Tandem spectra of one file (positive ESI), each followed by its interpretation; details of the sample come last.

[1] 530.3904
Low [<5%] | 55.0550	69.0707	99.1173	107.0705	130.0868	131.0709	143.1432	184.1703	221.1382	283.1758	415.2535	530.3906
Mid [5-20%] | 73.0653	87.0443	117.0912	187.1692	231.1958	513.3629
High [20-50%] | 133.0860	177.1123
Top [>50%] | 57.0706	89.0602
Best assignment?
[M+NH4]+ of C25H52O10; best candidate, uncertain: CCCCCCCOCCOCCOCCOCCOCCOCCOCCOCCOCCO. RT = 341 s.
Annotated peaks: 530.3906: C25H56NO10+ (precursor); 513.3629: C25H53O10+; 415.2535: C18H39O10+; 231.1958: C13H27O3+; 187.1692: C11H23O2+; 177.1123: C8H17O4+; 143.1432: C9H19O+; 133.0860: C6H13O3+; 117.0912: C6H13O2+; 89.0602: C4H9O2+; 87.0443: C4H7O2+; 73.0653: C4H9O+; 57.0706: C4H9+
Candidates for C25H52O10 [M+NH4]+, with the chance of each: 0.64 CCCCCCCOCCOCCOCCOCCOCCOCCOCCOCCOCCO; 0.36 something else

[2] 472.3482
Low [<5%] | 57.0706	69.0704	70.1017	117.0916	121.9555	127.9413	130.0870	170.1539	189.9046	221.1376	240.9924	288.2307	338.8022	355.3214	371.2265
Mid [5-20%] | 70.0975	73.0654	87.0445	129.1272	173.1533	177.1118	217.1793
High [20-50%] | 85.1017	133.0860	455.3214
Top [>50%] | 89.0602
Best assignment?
[M+NH4]+ of C22H46O9; best candidate, uncertain: CCCCCCOCCOCCOCCOCCOCCOCCOCCOCCO. RT = 317 s.
Annotated peaks: 455.3214: C22H47O9+; 177.1118: C8H17O4+; 173.1533: C10H21O2+; 133.0860: C6H13O3+; 129.1272: C8H17O+; 89.0602: C4H9O2+; 87.0445: C4H7O2+; 85.1017: C6H13+; 73.0654: C4H9O+
Candidates for C22H46O9 [M+NH4]+, with the chance of each: 0.59 CCCCCCOCCOCCOCCOCCOCCOCCOCCOCCO; 0.08 CCC(C)CCOCCOCCOCCOCCOCCOCCOCCOCCO; 0.33 something else

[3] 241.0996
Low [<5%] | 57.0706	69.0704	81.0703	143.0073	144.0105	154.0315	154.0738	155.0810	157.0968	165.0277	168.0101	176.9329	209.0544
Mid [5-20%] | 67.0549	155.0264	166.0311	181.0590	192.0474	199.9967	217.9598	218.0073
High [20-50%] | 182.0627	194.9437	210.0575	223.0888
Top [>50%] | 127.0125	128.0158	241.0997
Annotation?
Reads as iron adduct ion (FeC10H21N2O+). RT = 184 s

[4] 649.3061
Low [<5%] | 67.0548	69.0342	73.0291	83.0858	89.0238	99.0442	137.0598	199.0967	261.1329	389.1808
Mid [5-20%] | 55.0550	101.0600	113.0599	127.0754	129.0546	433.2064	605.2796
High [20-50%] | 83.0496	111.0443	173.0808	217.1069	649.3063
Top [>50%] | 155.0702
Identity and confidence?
Best ion formula, uncertain: C30H49O15+. RT = 346 s.
Annotated peaks: 649.3063: C30H49O15+ (precursor); 605.2796: C28H45O14+; 433.2064: C20H33O10+; 389.1808: C18H29O9+; 217.1069: C10H17O5+; 173.0808: C8H13O4+; 155.0702: C8H11O3+; 129.0546: C6H9O3+; 127.0754: C7H11O2+; 113.0599: C6H9O2+; 111.0443: C6H7O2+; 101.0600: C5H9O2+; 99.0442: C5H7O2+; 83.0496: C5H7O+; 55.0550: C4H7+
Candidates for C30H48O15 [M+H]+, with the chance of each: 0.22 O=C1CCCCC(=O)OCCOCCOC(=O)CCCCC(=O)OCCOCCOC(=O)CCCCC(=O)OCCOCCO1 (in silico); 0.78 something else

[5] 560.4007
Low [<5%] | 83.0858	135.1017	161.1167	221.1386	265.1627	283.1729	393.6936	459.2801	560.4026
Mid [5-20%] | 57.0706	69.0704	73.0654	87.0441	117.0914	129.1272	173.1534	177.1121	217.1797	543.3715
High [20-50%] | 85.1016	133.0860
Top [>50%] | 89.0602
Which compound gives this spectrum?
[M+NH4]+ of C26H54O11; best candidate, uncertain: CCCCCCOCCOCCOCCOCCOCCOCCOCCOCCOCCOCCO. RT = 321 s.
Annotated peaks: 560.4026: C26H58NO11+ (precursor); 221.1386: C10H21O5+; 217.1797: C12H25O3+; 177.1121: C8H17O4+; 173.1534: C10H21O2+; 133.0860: C6H13O3+; 129.1272: C8H17O+; 117.0914: C6H13O2+; 89.0602: C4H9O2+; 87.0441: C4H7O2+; 85.1016: C6H13+; 73.0654: C4H9O+; 69.0704: C5H9+; 57.0706: C4H9+
Candidates for C26H54O11 [M+NH4]+, with the chance of each: 0.52 CCCCCCOCCOCCOCCOCCOCCOCCOCCOCCOCCOCCO; 0.03 CCC(C)CCOCCOCCOCCOCCOCCOCCOCCOCCOCCOCCO (in silico); 0.45 something else

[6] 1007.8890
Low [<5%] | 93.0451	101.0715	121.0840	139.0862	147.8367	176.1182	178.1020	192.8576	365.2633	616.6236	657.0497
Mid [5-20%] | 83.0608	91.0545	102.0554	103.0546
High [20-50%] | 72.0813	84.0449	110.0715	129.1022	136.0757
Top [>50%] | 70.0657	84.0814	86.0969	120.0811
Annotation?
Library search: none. No formula scored well. Small ions: 120.0811 C8H10N+, 110.0715 C5H8N3+, 103.0546 C8H7+, 102.0554 C4H8NO2+, 91.0545 C7H7+, 86.0969 C5H12N+, 84.0814 C5H10N+, 84.0449 C4H6NO+, 83.0608 C4H7N2+, 72.0813 C4H10N+, 70.0657 C4H8N+. Often a marker: 120.0811 (phenylalanine immonium), 110.0715 (histidine immonium), 86.0969 (leucine or isoleucine immonium); isomers are possible. RT = 287 s

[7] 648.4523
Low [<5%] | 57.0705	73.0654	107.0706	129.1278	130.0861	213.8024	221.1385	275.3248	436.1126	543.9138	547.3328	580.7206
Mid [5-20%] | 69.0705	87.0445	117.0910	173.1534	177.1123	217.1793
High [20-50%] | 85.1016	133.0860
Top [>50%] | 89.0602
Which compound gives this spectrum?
[M+NH4]+ of C30H62O13; best candidate, uncertain: CCCCCCOCCOCCOCCOCCOCCOCCOCCOCCOCCOCCOCCOCCO. RT = 325 s.
Annotated peaks: 221.1385: C10H21O5+; 177.1123: C8H17O4+; 173.1534: C10H21O2+; 133.0860: C6H13O3+; 117.0910: C6H13O2+; 89.0602: C4H9O2+; 87.0445: C4H7O2+; 85.1016: C6H13+; 73.0654: C4H9O+; 69.0705: C5H9+
Candidates for C30H62O13 [M+NH4]+, with the chance of each: 0.53 CCCCCCOCCOCCOCCOCCOCCOCCOCCOCCOCCOCCOCCOCCO; 0.03 CCC(C)CCOCCOCCOCCOCCOCCOCCOCCOCCOCCOCCOCCOCCO (in silico); 0.44 something else

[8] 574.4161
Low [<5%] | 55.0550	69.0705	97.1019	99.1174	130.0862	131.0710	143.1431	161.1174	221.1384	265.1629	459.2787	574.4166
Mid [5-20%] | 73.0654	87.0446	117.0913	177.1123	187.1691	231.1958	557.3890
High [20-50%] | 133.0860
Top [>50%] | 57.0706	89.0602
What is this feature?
[M+NH4]+ of C27H56O11; best candidate, uncertain: CCCCCCCOCCOCCOCCOCCOCCOCCOCCOCCOCCOCCO. RT = 342 s.
Annotated peaks: 574.4166: C27H60NO11+ (precursor); 557.3890: C27H57O11+; 231.1958: C13H27O3+; 221.1384: C10H21O5+; 187.1691: C11H23O2+; 177.1123: C8H17O4+; 133.0860: C6H13O3+; 117.0913: C6H13O2+; 99.1174: C7H15+; 89.0602: C4H9O2+; 87.0446: C4H7O2+; 73.0654: C4H9O+; 57.0706: C4H9+
Candidates for C27H56O11 [M+NH4]+, with the chance of each: 0.64 CCCCCCCOCCOCCOCCOCCOCCOCCOCCOCCOCCOCCO; 0.36 something else

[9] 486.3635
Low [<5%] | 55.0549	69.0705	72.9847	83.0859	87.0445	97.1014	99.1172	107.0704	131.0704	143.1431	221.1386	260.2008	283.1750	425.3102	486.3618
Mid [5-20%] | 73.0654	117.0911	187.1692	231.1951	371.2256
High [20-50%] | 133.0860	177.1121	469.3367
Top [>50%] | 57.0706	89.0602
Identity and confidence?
[M+NH4]+ of C23H48O9; best candidate, uncertain: CCCCCCCOCCOCCOCCOCCOCCOCCOCCOCCO. Class: Organooxygen compounds. RT = 339 s.
Annotated peaks: 486.3618: C23H52NO9+ (precursor); 469.3367: C23H49O9+; 231.1951: C13H27O3+; 187.1692: C11H23O2+; 177.1121: C8H17O4+; 133.0860: C6H13O3+; 117.0911: C6H13O2+; 99.1172: C7H15+; 89.0602: C4H9O2+; 73.0654: C4H9O+; 57.0706: C4H9+
Candidates for C23H48O9 [M+NH4]+, with the chance of each: 0.53 CCCCCCCOCCOCCOCCOCCOCCOCCOCCOCCO; 0.03 CCC(C)CCCOCCOCCOCCOCCOCCOCCOCCOCCO; 0.44 something else

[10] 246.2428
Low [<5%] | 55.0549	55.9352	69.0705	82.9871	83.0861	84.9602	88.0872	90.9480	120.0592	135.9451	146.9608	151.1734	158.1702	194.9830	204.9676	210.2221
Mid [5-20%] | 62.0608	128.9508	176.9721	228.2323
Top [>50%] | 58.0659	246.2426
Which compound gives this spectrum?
Ion C14H32NO2+, likely [M+H]+ of C14H31NO2; structure open. RT = 250 s.
Annotated peaks: 246.2426: C14H32NO2+ (precursor); 228.2323: C14H30NO+; 69.0705: C5H9+; 62.0608: C2H8NO+; 58.0659: C3H8N+; 55.0549: C4H7+
Candidates for C14H31NO2 [M+H]+, with the chance of each: 0.21 2-hydroxy-N,N-dimethyldodecan-1-amine oxide, CCCCCCCCCCC(O)C[N+](C)(C)[O-]; 0.79 something else

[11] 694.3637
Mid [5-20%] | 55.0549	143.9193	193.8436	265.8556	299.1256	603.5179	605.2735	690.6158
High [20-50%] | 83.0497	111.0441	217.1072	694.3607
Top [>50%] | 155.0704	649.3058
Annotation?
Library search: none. Ranked ion formulas (unconfirmed): C32H56NO15+ (score 0.54, explains 67%). If C32H56NO15+: fragment formulas: 649.3058 C30H49O15+, 217.1072 C10H17O5+, 155.0704 C8H11O3+, 111.0441 C6H7O2+, 83.0497 C5H7O+, 55.0549 C4H7+. Mass differences fit C2H7N to 649.3058. RT = 346 s

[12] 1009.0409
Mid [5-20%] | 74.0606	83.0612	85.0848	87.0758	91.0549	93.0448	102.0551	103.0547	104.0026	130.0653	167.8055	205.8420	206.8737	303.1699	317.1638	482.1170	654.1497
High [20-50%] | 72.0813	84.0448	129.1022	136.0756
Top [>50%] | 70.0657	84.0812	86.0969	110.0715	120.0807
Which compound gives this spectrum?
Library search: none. No formula scored well. Small ions: 130.0653 C9H8N+, 120.0807 C8H10N+, 110.0715 C5H8N3+, 103.0547 C8H7+, 102.0551 C4H8NO2+, 93.0448 C5H5N2+, 91.0549 C7H7+, 86.0969 C5H12N+, 84.0812 C5H10N+, 84.0448 C4H6NO+, 83.0612 C4H7N2+, 74.0606 C3H8NO+, 72.0813 C4H10N+, 70.0657 C4H8N+. Often a marker: 120.0807 (phenylalanine immonium), 110.0715 (histidine immonium), 86.0969 (leucine or isoleucine immonium); isomers are possible. RT = 301 s

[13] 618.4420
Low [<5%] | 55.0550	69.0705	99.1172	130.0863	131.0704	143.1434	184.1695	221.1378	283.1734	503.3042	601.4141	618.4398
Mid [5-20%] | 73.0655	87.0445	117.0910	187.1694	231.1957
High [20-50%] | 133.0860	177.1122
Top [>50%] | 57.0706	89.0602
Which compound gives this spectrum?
[M+NH4]+ of C29H60O12; best candidate, uncertain: CCCCCCCOCCOCCOCCOCCOCCOCCOCCOCCOCCOCCOCCO. RT = 343 s.
Annotated peaks: 618.4398: C29H64NO12+ (precursor); 231.1957: C13H27O3+; 187.1694: C11H23O2+; 177.1122: C8H17O4+; 133.0860: C6H13O3+; 117.0910: C6H13O2+; 99.1172: C7H15+; 89.0602: C4H9O2+; 87.0445: C4H7O2+; 73.0655: C4H9O+; 57.0706: C4H9+
Candidates for C29H60O12 [M+NH4]+, with the chance of each: 0.64 CCCCCCCOCCOCCOCCOCCOCCOCCOCCOCCOCCOCCOCCO; 0.36 something else

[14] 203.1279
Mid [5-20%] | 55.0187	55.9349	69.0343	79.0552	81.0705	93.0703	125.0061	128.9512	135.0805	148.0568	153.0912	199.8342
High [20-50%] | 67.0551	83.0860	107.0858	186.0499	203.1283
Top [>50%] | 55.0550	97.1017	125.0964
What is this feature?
[M+H]+ of C10H18O4; best candidate, uncertain: COC(=O)CCCCCCCC(=O)O. RT = 281 s.
Annotated peaks: 203.1283: C10H19O4+ (precursor); 153.0912: C9H13O2+; 135.0805: C9H11O+; 125.0964: C8H13O+; 107.0858: C8H11+; 97.1017: C7H13+; 93.0703: C7H9+; 83.0860: C6H11+; 81.0705: C6H9+; 79.0552: C6H7+; 69.0343: C4H5O+; 67.0551: C5H7+; 55.0550: C4H7+; 55.0187: C3H3O+
Candidates for C10H18O4 [M+H]+, with the chance of each: 0.64 COC(=O)CCCCCCCC(=O)O; 0.09 Sebacic acid, O=C(O)CCCCCCCCC(=O)O; 0.27 something else

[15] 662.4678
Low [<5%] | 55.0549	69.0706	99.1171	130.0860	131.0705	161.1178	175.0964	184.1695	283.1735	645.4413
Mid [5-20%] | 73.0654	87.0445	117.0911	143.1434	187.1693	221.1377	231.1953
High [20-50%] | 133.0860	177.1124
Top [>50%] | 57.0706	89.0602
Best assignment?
[M+NH4]+ of C31H64O13; best candidate, uncertain: CCCCCCCOCCOCCOCCOCCOCCOCCOCCOCCOCCOCCOCCOCCO. RT = 344 s.
Annotated peaks: 231.1953: C13H27O3+; 187.1693: C11H23O2+; 177.1124: C8H17O4+; 143.1434: C9H19O+; 133.0860: C6H13O3+; 117.0911: C6H13O2+; 89.0602: C4H9O2+; 87.0445: C4H7O2+; 73.0654: C4H9O+; 57.0706: C4H9+
Candidates for C31H64O13 [M+NH4]+, with the chance of each: 0.64 CCCCCCCOCCOCCOCCOCCOCCOCCOCCOCCOCCOCCOCCOCCO; 0.36 something else

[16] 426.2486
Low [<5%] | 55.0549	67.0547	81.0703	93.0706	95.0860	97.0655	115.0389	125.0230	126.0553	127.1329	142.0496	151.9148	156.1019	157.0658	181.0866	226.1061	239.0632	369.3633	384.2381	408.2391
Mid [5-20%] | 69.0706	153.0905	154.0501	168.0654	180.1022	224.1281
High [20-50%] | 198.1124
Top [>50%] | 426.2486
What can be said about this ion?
Best ion formula, uncertain: C22H36NO7+. RT = 289 s.
Annotated peaks: 426.2486: C22H36NO7+ (precursor); 408.2391: C22H34NO6+; 384.2381: C20H34NO6+; 224.1281: C12H18NO3+; 198.1124: C10H16NO3+; 181.0866: C10H13O3+; 180.1022: C10H14NO2+; 168.0654: C8H10NO3+; 157.0658: C11H9O+; 156.1019: C8H14NO2+; 154.0501: C7H8NO3+; 153.0905: C9H13O2+; 142.0496: C6H8NO3+; 126.0553: C6H8NO2+; 125.0230: C6H5O3+; 115.0389: C5H7O3+; 97.0655: C6H9O+; 95.0860: C7H11+; 93.0706: C7H9+; 81.0703: C6H9+; 69.0706: C5H9+; 67.0547: C5H7+; 55.0549: C4H7+

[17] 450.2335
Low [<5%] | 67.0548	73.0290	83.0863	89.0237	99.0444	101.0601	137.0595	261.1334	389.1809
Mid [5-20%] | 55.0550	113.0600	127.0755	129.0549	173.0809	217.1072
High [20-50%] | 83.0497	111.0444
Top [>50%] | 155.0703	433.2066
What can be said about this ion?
Likely 1,4,7,14,17,20-hexaoxacyclohexacosane-8,13,21,26-tetrone, O=C1CCCCC(=O)OCCOCCOC(=O)CCCCC(=O)OCCOCCO1 (C20H32O10, [M+NH4]+). RT = 299 s.
Annotated peaks: 433.2066: C20H33O10+; 389.1809: C18H29O9+; 217.1072: C10H17O5+; 173.0809: C8H13O4+; 155.0703: C8H11O3+; 129.0549: C6H9O3+; 127.0755: C7H11O2+; 113.0600: C6H9O2+; 111.0444: C6H7O2+; 83.0497: C5H7O+; 55.0550: C4H7+
Candidates for C20H32O10 [M+NH4]+, with the chance of each: 0.72 1,4,7,14,17,20-hexaoxacyclohexacosane-8,13,21,26-tetrone, O=C1CCCCC(=O)OCCOCCOC(=O)CCCCC(=O)OCCOCCO1; 0.28 something else

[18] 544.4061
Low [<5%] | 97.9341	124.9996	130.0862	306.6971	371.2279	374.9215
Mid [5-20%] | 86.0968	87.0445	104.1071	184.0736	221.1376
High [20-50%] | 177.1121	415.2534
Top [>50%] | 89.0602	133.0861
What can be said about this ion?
[M+NH4]+ of C26H54O10; best candidate, uncertain: CCCCCCCCOCCOCCOCCOCCOCCOCCOCCOCCOCCO. Class: Organooxygen compounds. RT = 356 s.
Annotated peaks: 415.2534: C18H39O10+; 184.0736: C9H12O4+•; 177.1121: C8H17O4+; 133.0861: C6H13O3+; 89.0602: C4H9O2+; 87.0445: C4H7O2+
Candidates for C26H54O10 [M+NH4]+, with the chance of each: 0.63 CCCCCCCCOCCOCCOCCOCCOCCOCCOCCOCCOCCO; 0.04 CCCCC(CC)COCCOCCOCCOCCOCCOCCOCCOCCOCCO; 0.33 something else

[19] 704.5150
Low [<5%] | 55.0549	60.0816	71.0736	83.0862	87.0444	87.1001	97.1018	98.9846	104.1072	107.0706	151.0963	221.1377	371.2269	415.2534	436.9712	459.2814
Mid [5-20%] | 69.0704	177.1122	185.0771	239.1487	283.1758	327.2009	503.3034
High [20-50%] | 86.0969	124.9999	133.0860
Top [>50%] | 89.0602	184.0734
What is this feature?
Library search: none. No formula scored well. Small ions: 89.0602 C4H9O2+, 86.0969 C5H12N+, 69.0704 C5H9+. Often a marker: 89.0602 (polyethylene glycol unit); isomers are possible. RT = 355 s

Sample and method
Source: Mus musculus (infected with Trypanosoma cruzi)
Acquired on: Q Exactive
Latitude and longitude as deposited: 35.19 N, 97.44 W
Health: acute Chagas disease
Method: polar C18, positive mode, Q Exactive
Extract: methanol (100%)
Material: blood plasma
Treatment: vehicle
Study: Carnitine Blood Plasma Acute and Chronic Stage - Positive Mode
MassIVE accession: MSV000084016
